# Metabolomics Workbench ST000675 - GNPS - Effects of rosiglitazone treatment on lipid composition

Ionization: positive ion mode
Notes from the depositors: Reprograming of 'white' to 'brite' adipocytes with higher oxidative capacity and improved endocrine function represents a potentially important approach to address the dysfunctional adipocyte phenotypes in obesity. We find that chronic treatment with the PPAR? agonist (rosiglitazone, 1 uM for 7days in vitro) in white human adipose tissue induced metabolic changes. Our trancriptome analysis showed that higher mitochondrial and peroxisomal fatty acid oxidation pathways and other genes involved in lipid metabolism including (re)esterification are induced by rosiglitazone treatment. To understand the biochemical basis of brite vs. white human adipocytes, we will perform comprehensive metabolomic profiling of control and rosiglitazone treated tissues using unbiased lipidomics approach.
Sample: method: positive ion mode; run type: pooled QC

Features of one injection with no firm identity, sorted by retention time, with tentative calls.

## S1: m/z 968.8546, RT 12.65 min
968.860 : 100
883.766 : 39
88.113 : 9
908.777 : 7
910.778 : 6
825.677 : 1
Ion formula probably C62H112NO6+. The selected precursor is its M+2 isotope peak.

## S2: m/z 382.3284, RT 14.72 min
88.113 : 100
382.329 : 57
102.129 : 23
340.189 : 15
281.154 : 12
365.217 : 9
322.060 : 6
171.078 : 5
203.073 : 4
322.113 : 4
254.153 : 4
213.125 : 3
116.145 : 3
Ranked ion formulas (unconfirmed): C23H44NO3+ (45% of fragment height). By mass alone: 102.129 C6H16N+, 88.113 C5H14N+.

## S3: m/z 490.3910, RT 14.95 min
490.388 : 100 C30H52NO4+ precursor
100.113 : 54 C6H14N+
88.113 : 17 C5H14N+
455.326 : 8
473.257 : 4
83.085 : 3 C6H11+
102.130 : 3
430.006 : 3
389.225 : 2
C30H52NO4+; most likely C30H51NO4 as [M+H]+. No structure assigned.

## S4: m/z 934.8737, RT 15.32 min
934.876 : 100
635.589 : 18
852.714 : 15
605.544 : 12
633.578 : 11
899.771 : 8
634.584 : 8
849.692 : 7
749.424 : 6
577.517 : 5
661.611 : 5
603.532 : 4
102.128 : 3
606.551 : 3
Composition C59H116NO6+; not identified further.

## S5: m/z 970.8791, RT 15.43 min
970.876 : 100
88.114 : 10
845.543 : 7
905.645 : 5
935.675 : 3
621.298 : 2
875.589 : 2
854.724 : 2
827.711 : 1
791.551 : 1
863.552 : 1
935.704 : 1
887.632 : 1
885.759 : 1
Ion formula probably C62H116NO6+.

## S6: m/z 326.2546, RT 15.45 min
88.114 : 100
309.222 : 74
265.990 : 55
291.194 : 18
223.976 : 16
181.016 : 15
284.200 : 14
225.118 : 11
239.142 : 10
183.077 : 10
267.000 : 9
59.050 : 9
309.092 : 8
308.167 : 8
By mass alone: 59.050 C3H7O+.

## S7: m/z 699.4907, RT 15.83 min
699.495 : 100 C37H73NaO8P+ precursor
601.516 : 25 C37H70NaO4+
579.535 : 18 C35H72NaO4+
617.505 : 1
Probably PA 34:0, C37H73O8P, as [M+Na]+.

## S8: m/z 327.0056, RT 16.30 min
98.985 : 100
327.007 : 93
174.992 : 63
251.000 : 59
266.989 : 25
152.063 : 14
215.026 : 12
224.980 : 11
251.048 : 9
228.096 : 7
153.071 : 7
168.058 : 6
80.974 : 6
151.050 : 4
Ion formula probably C9H19Cl3O4P+.

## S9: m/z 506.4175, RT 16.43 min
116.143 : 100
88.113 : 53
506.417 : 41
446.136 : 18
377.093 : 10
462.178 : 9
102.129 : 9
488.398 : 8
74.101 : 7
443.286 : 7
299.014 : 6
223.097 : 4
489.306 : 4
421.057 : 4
Ranked ion formulas (unconfirmed): C31H56NO4+ (44% of fragment height). By mass alone: 116.143 C7H18N+, 102.129 C6H16N+, 88.113 C5H14N+.

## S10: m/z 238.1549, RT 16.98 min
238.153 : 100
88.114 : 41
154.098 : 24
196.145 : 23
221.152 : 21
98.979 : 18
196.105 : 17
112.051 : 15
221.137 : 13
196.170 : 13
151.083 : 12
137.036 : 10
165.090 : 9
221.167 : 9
Precursor loses C2H2O to 196.145.

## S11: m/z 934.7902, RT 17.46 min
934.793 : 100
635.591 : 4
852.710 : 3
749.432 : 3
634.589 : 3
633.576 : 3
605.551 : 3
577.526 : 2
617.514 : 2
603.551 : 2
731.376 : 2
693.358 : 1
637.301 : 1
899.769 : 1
Ion formula probably C61H105O6+. The selected precursor is its M+1 isotope peak.

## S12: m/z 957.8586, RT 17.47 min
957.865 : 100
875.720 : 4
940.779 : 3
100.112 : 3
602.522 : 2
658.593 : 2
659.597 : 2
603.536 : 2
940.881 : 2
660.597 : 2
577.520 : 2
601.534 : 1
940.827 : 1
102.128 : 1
By mass alone: 102.128 C6H16N+, 100.112 C6H14N+.

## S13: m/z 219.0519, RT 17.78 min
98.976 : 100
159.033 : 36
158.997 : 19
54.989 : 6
Reads as metal adduct ion.

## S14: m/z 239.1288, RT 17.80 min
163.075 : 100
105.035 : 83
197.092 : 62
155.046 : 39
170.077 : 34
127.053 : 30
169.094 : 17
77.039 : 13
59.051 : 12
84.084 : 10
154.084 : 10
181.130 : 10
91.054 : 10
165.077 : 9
By mass alone: 91.054 C7H7+, 77.039 C6H5+, 59.051 C3H7O+.

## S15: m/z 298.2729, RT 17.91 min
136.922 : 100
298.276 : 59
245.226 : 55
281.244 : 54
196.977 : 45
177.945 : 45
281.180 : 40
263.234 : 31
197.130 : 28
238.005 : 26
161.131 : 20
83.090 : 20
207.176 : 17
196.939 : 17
Ion formula probably C18H36NO2+. Some main peaks are unassigned, so the spectrum may be mixed.

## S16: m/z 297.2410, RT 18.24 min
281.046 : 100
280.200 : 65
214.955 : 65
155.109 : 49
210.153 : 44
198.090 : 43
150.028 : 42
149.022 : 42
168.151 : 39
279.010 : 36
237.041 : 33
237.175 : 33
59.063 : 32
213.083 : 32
Unassigned.

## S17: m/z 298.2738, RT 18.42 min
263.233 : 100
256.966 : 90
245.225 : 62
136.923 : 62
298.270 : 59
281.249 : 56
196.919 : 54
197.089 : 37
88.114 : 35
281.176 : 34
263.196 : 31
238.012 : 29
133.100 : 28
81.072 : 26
Precursor loses NH3 to 281.249.

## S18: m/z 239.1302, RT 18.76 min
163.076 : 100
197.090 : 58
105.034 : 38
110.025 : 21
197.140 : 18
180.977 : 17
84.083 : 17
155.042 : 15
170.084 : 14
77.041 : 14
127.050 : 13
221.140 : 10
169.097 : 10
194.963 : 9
No confident match or formula.
